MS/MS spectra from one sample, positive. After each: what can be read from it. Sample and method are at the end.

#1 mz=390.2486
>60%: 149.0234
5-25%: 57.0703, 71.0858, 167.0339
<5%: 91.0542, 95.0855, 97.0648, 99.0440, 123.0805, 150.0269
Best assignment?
Ion formula probably C19H36NO7+. This scan alone may not settle the call. Elutes at 4.6 min.
Peaks:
- 57.0703 = C4H9+
- 71.0858 = C5H11+
- 97.0648 = C6H9O+
- 149.0234 = C8H5O3+
- 167.0339 = C8H7O4+

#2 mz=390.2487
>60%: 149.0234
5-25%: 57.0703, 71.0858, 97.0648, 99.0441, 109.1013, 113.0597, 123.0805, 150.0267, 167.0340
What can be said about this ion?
Ion formula probably C19H36NO7+. Another ion of the same compound would help confirm this. Elutes at 4.3 min.
Peaks:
- 57.0703 = C4H9+
- 71.0858 = C5H11+
- 97.0648 = C6H9O+
- 99.0441 = C5H7O2+
- 109.1013 = C8H13+
- 113.0597 = C6H9O2+
- 149.0234 = C8H5O3+
- 167.0340 = C8H7O4+

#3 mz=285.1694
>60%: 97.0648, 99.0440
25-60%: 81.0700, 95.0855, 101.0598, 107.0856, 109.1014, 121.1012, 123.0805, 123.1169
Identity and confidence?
Ion C15H25O5+, likely [M+H]+ of C15H24O5; structure open. Elutes at 4.3 min.
Peaks:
- 81.0700 = C6H9+
- 95.0855 = C7H11+
- 97.0648 = C6H9O+
- 99.0440 = C5H7O2+
- 101.0598 = C5H9O2+
- 107.0856 = C8H11+
- 109.1014 = C8H13+
- 123.1169 = C9H15+

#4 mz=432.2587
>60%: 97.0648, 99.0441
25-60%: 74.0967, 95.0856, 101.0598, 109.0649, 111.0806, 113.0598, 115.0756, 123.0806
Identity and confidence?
Ion formula probably C21H38NO8+. Elutes at 4.0 min.
Peaks:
- 95.0856 = C7H11+
- 97.0648 = C6H9O+
- 99.0441 = C5H7O2+
- 101.0598 = C5H9O2+
- 109.0649 = C7H9O+
- 111.0806 = C7H11O+
- 113.0598 = C6H9O2+
- 115.0756 = C6H11O2+

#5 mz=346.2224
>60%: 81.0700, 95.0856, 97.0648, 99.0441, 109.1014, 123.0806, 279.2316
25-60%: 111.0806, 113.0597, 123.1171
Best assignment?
Ion C17H32NO6+, likely [M+NH4]+ of C17H28O6; structure open. This scan alone may not settle the call. Elutes at 4.4 min.
Peaks:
- 81.0700 = C6H9+
- 95.0856 = C7H11+
- 97.0648 = C6H9O+
- 99.0441 = C5H7O2+
- 109.1014 = C8H13+
- 111.0806 = C7H11O+
- 113.0597 = C6H9O2+
- 123.1171 = C9H15+

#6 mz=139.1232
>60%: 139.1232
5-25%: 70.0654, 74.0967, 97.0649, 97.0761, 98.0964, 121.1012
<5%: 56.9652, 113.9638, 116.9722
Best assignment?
Ion formula probably C8H15N2+. This spectrum alone may not be enough to confirm it. Elutes at 4.7 min.
Peaks:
- 70.0654 = C4H8N+
- 74.0967 = C4H12N+
- 97.0761 = C5H9N2+
- 98.0964 = C6H12N+
- 139.1232 = C8H15N2+ (precursor)

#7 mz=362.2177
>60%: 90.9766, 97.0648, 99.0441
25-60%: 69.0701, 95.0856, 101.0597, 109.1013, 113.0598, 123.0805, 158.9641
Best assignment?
Ion C17H32NO7+, likely [M+NH4]+ of C17H28O7; structure open. Elutes at 4.4 min.
Peaks:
- 69.0701 = C5H9+
- 95.0856 = C7H11+
- 97.0648 = C6H9O+
- 99.0441 = C5H7O2+
- 101.0597 = C5H9O2+
- 109.1013 = C8H13+
- 113.0598 = C6H9O2+

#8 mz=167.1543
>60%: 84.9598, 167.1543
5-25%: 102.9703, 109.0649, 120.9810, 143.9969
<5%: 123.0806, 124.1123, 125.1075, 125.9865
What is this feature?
Ion formula probably C10H19N2+. This spectrum alone may not be enough to confirm it. Some main peaks are unassigned, so the spectrum may be mixed. Elutes at 4.2 min.

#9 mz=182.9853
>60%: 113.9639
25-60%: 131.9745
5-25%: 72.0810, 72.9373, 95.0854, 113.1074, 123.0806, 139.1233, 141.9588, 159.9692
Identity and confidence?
Reads as inorganic or metal-containing ion. Elutes at 4.7 min.

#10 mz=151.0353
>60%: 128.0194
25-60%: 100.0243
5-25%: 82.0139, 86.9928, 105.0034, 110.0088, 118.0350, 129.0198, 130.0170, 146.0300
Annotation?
Reads as magnesium adduct ion (MgC5H7N2O2+). Elutes at 4.7 min.

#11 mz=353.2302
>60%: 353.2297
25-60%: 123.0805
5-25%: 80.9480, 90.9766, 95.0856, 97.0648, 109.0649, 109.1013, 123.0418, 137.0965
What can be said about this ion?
Ion C18H34NaO5+, likely [M+Na]+ of C18H34O5; structure open. This scan alone may not settle the call. Elutes at 4.1 min.
Peaks:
- 95.0856 = C7H11+
- 97.0648 = C6H9O+
- 109.0649 = C7H9O+
- 109.1013 = C8H13+
- 123.0418 = C5H8NaO2+
- 137.0965 = C9H13O+
- 353.2297 = C18H34NaO5+ (precursor)

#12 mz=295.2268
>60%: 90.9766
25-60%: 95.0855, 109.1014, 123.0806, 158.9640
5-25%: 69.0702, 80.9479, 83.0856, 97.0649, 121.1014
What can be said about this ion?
Ion C18H31O3+, likely [M+H]+ of C18H30O3; structure open. Elutes at 4.8 min.
Peaks:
- 69.0702 = C5H9+
- 83.0856 = C6H11+
- 95.0855 = C7H11+
- 97.0649 = C6H9O+
- 109.1014 = C8H13+

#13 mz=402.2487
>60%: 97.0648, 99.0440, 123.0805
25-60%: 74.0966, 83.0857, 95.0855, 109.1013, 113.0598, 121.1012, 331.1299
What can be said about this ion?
Ion formula probably C20H36NO7+. Elutes at 4.7 min.
Peaks:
- 83.0857 = C6H11+
- 95.0855 = C7H11+
- 97.0648 = C6H9O+
- 99.0440 = C5H7O2+
- 109.1013 = C8H13+
- 113.0598 = C6H9O2+

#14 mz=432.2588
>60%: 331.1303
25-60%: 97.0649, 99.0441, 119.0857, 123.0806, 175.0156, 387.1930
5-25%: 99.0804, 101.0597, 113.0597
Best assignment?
Ion C21H38NO8+, likely [M+NH4]+ of C21H34O8; structure open. This scan alone may not settle the call. Elutes at 4.7 min.
Peaks:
- 97.0649 = C6H9O+
- 99.0441 = C5H7O2+
- 99.0804 = C6H11O+
- 101.0597 = C5H9O2+
- 113.0597 = C6H9O2+
- 119.0857 = C9H11+

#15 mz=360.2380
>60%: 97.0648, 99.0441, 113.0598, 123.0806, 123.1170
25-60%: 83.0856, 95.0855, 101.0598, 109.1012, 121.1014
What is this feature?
Ion C18H34NO6+, likely [M+NH4]+ of C18H30O6; structure open. Elutes at 4.2 min.
Peaks:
- 83.0856 = C6H11+
- 95.0855 = C7H11+
- 97.0648 = C6H9O+
- 99.0441 = C5H7O2+
- 101.0598 = C5H9O2+
- 109.1012 = C8H13+
- 113.0598 = C6H9O2+
- 123.1170 = C9H15+

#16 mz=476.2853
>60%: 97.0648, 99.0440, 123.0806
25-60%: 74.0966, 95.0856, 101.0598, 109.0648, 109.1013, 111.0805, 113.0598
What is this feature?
Ion formula probably C23H42NO9+. Elutes at 4.2 min.
Peaks:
- 95.0856 = C7H11+
- 97.0648 = C6H9O+
- 99.0440 = C5H7O2+
- 101.0598 = C5H9O2+
- 109.0648 = C7H9O+
- 109.1013 = C8H13+
- 111.0805 = C7H11O+
- 113.0598 = C6H9O2+

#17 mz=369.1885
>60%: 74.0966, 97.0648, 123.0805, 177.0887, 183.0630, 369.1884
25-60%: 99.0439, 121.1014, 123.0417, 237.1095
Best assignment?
Ion formula probably C17H30NaO7+. Another ion of the same compound would help confirm this. Elutes at 4.1 min.
Peaks:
- 97.0648 = C6H9O+
- 99.0439 = C5H7O2+
- 123.0417 = C5H8NaO2+
- 177.0887 = C9H14NaO2+
- 183.0630 = C7H12NaO4+
- 237.1095 = C11H18NaO4+
- 369.1884 = C17H30NaO7+ (precursor)

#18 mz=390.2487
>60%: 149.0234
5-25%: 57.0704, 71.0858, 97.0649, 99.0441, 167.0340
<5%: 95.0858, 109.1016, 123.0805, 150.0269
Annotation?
Ion formula probably C19H36NO7+. This spectrum alone may not be enough to confirm it. Elutes at 4.8 min.
Peaks:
- 57.0704 = C4H9+
- 71.0858 = C5H11+
- 97.0649 = C6H9O+
- 99.0441 = C5H7O2+
- 149.0234 = C8H5O3+
- 167.0340 = C8H7O4+

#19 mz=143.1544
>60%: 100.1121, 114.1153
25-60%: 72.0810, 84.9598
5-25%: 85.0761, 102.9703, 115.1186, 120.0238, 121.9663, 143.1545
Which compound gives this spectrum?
Ion C8H19N2+, likely [M+H]+ of C8H18N2; structure open. Elutes at 4.0 min.
Peaks:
- 72.0810 = C4H10N+
- 85.0761 = C4H9N2+
- 100.1121 = C6H14N+
- 143.1545 = C8H19N2+ (precursor)

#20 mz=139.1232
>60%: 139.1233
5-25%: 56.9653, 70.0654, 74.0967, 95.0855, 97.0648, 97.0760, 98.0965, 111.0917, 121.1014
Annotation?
Ion formula probably C8H15N2+. This spectrum alone may not be enough to confirm it. Elutes at 4.3 min.
Peaks:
- 70.0654 = C4H8N+
- 74.0967 = C4H12N+
- 95.0855 = C7H11+
- 97.0760 = C5H9N2+
- 98.0965 = C6H12N+
- 111.0917 = C6H11N2+
- 139.1233 = C8H15N2+ (precursor)

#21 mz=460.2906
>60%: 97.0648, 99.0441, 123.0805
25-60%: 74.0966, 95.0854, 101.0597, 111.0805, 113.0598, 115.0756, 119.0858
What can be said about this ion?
Ion formula probably C23H42NO8+. Elutes at 4.5 min.
Peaks:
- 95.0854 = C7H11+
- 97.0648 = C6H9O+
- 99.0441 = C5H7O2+
- 101.0597 = C5H9O2+
- 111.0805 = C7H11O+
- 113.0598 = C6H9O2+
- 115.0756 = C6H11O2+
- 119.0858 = C9H11+

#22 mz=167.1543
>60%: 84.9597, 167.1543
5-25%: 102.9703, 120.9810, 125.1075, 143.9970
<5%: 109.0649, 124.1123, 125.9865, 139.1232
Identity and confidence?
Ion formula probably C10H19N2+. This spectrum alone may not be enough to confirm it. Some main peaks are unassigned, so the spectrum may be mixed. Elutes at 4.8 min.

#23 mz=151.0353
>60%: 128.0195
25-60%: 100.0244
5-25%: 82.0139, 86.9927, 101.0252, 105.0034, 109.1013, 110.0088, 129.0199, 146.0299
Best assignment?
Reads as magnesium adduct ion (MgC5H7N2O2+). Elutes at 4.3 min.

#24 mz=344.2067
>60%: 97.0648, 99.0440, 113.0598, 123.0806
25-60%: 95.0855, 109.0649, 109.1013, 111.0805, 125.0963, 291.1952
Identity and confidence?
Ion formula probably C17H30NO6+. Elutes at 4.2 min.
Peaks:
- 95.0855 = C7H11+
- 97.0648 = C6H9O+
- 99.0440 = C5H7O2+
- 109.0649 = C7H9O+
- 109.1013 = C8H13+
- 111.0805 = C7H11O+
- 113.0598 = C6H9O2+
- 125.0963 = C8H13O+

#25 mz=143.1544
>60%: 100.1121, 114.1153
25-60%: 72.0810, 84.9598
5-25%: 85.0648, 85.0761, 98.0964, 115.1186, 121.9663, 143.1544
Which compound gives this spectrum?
Ion C8H19N2+, likely [M+H]+ of C8H18N2; structure open. Elutes at 4.2 min.
Peaks:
- 72.0810 = C4H10N+
- 85.0761 = C4H9N2+
- 98.0964 = C6H12N+
- 100.1121 = C6H14N+
- 143.1544 = C8H19N2+ (precursor)

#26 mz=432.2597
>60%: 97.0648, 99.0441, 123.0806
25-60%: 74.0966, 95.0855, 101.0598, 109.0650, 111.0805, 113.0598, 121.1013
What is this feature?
Ion formula probably C21H38NO8+. Elutes at 4.4 min.
Peaks:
- 95.0855 = C7H11+
- 97.0648 = C6H9O+
- 99.0441 = C5H7O2+
- 101.0598 = C5H9O2+
- 109.0650 = C7H9O+
- 111.0805 = C7H11O+
- 113.0598 = C6H9O2+

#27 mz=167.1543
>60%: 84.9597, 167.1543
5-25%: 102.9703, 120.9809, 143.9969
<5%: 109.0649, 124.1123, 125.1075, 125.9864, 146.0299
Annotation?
Ion formula probably C10H19N2+. This spectrum alone may not be enough to confirm it. Some main peaks are unassigned, so the spectrum may be mixed. Elutes at 4.5 min.

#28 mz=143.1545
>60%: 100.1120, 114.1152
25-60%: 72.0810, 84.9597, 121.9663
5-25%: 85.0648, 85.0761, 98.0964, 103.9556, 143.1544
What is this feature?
Ion C8H19N2+, likely [M+H]+ of C8H18N2; structure open. Elutes at 4.5 min.
Peaks:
- 72.0810 = C4H10N+
- 85.0761 = C4H9N2+
- 98.0964 = C6H12N+
- 100.1120 = C6H14N+
- 143.1544 = C8H19N2+ (precursor)

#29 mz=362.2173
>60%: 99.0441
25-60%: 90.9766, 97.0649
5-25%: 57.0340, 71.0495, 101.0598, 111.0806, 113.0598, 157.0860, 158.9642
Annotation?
Ion C17H32NO7+, likely [M+NH4]+ of C17H28O7; structure open. Elutes at 4.8 min.
Peaks:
- 57.0340 = C3H5O+
- 71.0495 = C4H7O+
- 97.0649 = C6H9O+
- 99.0441 = C5H7O2+
- 101.0598 = C5H9O2+
- 111.0806 = C7H11O+
- 113.0598 = C6H9O2+
- 157.0860 = C8H13O3+

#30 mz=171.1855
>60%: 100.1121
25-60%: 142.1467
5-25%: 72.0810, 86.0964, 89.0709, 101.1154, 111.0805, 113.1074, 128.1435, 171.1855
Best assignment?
Ion C10H23N2+, likely [M+H]+ of C10H22N2; structure open. Elutes at 4.0 min.
Possible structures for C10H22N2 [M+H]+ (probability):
- N,N,N',N'-tetraethylethene-1,2-diamine, CCN(C=CN(CC)CC)CC (0.17)
- none of these (0.83)
Peaks:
- 72.0810 = C4H10N+
- 86.0964 = C5H12N+
- 100.1121 = C6H14N+
- 113.1074 = C6H13N2+
- 128.1435 = C8H18N+
- 171.1855 = C10H23N2+ (precursor)

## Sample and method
Organism: Mus musculus
Instrument: Q Exactive
Preparation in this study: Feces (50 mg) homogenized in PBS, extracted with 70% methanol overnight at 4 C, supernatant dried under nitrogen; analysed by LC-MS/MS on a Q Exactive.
This injection: material: feces; treatment: mono-colonized with Streptococcus mitis
Data set: Mono-Colonized GF Reporter Mice
Tags: Germ-free, Mouse
